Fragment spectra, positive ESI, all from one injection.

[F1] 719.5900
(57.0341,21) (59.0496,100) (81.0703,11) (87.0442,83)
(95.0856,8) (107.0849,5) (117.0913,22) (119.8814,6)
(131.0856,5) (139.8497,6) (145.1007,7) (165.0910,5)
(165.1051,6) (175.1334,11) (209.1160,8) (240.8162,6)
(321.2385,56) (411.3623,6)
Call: Small ions: 145.1007 C11H13+, 131.0856 C10H11+, 117.0913 C6H13O2+, 107.0849 C8H11+, 95.0856 C7H11+, 87.0442 C4H7O2+, 81.0703 C6H9+, 59.0496 C3H7O+, 57.0341 C3H5O+. No formula scored well. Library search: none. RT = 7.6 min

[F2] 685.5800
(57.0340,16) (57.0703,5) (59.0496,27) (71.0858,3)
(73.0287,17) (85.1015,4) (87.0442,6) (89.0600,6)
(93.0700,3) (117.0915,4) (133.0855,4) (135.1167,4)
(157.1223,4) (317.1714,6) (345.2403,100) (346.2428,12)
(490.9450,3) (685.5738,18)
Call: Small ions: 89.0600 C4H9O2+, 87.0442 C4H7O2+, 73.0287 C3H5O2+, 59.0496 C3H7O+, 57.0340 C3H5O+. No formula scored well. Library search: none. RT = 7.2 min

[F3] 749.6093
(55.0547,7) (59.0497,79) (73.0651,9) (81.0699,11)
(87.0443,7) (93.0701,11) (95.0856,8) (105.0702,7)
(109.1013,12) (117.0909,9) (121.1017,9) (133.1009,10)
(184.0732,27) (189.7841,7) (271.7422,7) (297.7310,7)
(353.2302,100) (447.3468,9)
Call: Small ions: 133.1009 C10H13+, 121.1017 C9H13+, 109.1013 C8H13+, 105.0702 C8H9+, 95.0856 C7H11+, 93.0701 C7H9+, 87.0443 C4H7O2+, 81.0699 C6H9+, 73.0651 C4H9O+, 59.0497 C3H7O+, 55.0547 C4H7+. Candidate ion formulas, none certain: C49H81O5+ (score 0.25, explains 85%). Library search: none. RT = 7.1 min

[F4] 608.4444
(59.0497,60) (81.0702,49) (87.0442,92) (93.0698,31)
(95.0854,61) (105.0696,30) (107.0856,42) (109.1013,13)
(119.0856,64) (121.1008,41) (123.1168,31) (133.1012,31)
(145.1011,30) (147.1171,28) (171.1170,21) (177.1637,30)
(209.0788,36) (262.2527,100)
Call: Small ions: 171.1170 C13H15+, 147.1171 C11H15+, 145.1011 C11H13+, 133.1012 C10H13+, 123.1168 C9H15+, 121.1008 C9H13+, 119.0856 C9H11+, 109.1013 C8H13+, 107.0856 C8H11+, 105.0696 C8H9+, 95.0854 C7H11+, 93.0698 C7H9+, 87.0442 C4H7O2+, 81.0702 C6H9+, 59.0497 C3H7O+. Candidate ion formulas, none certain: C42H58NO2+ (score 0.14, explains 95%). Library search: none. RT = 6.8 min

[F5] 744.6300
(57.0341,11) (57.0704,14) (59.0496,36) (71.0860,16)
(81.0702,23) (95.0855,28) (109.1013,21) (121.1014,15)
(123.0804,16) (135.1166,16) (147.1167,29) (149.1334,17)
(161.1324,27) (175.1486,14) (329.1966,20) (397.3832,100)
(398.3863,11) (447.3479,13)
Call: Small ions: 161.1324 C12H17+, 149.1334 C11H17+, 147.1167 C11H15+, 135.1166 C10H15+, 121.1014 C9H13+, 109.1013 C8H13+, 95.0855 C7H11+, 81.0702 C6H9+, 71.0860 C5H11+, 59.0496 C3H7O+, 57.0704 C4H9+, 57.0341 C3H5O+. Candidate ion formulas, none certain: C50H82NO3+ (score 0.18, explains 96%). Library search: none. RT = 7.5 min

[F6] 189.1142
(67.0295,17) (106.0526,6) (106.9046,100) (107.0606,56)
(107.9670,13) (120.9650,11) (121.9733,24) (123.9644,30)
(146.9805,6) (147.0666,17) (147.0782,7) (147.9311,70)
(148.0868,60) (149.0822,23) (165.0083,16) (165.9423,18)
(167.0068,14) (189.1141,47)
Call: Best ion formula, uncertain: C10H13N4+. The call may need more than this one scan. Much of the strong signal is not assigned to this ion. RT = 7.6 min

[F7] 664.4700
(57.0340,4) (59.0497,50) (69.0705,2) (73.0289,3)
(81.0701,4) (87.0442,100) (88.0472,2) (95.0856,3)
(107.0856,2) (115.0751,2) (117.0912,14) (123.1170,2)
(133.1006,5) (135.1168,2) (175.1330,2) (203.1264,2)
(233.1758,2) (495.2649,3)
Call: Small ions: 133.1006 C10H13+, 117.0912 C6H13O2+, 87.0442 C4H7O2+, 59.0497 C3H7O+. No formula scored well. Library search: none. RT = 7.6 min

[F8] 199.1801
(55.0548,4) (60.0448,4) (66.0342,7)[C4H4N+] (69.0704,4)
(72.0447,2) (74.0967,100)[C4H12N+] (83.0857,15)[C6H11+] (85.0761,2)
(90.9767,94) (91.0542,16)[C7H7+] (97.1007,2) (100.0756,33)[C5H10NO+]
(118.0402,8) (136.0503,12) (139.1117,3) (156.1746,12)[C10H22N+]
(159.0663,13) (199.1801,44)[precursor]
Call: Likely formula C11H22N2O ([M+H]+, ion C11H23N2O+). Likely class: Organic carbonic acids and derivatives. (p = 0.73). RT = 7.6 min.
Possible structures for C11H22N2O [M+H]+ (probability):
  3-cyclohexyl-1,1-diethylurea, CCN(CC)C(=O)NC1CCCCC1: 0.37
  not listed: 0.63

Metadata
Acquired on: Q Exactive
Study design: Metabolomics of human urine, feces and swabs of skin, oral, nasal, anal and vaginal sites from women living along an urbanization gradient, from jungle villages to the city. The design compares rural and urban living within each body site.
Method: C18 positive ESI, Q Exactive
Run type: blank
Project: Amerindians UrbanizationGradient
